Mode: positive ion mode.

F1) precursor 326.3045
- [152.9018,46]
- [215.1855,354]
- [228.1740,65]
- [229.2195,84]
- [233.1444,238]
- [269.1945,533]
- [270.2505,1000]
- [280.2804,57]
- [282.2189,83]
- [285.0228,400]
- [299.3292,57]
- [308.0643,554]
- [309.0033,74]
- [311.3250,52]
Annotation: Tentative composition C20H40NO2+. Much of the strong signal is not assigned to this ion. Retention 377 s. Energy setting: 35.

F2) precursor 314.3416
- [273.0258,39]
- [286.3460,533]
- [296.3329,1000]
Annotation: Tentative composition C20H44NO+. Retention 363 s. Energy setting: 35.

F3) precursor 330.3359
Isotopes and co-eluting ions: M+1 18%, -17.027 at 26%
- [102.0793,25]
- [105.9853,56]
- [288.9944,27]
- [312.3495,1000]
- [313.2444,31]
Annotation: Tentative composition C20H44NO2+. Much of the strong signal is not assigned to this ion. Retention 366 s. Energy setting: 35.

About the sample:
Acquired on: LTQ-FT (Thermo Fisher Scientific)
Sample: blank injection
Project: LC-MS analysis of parsley
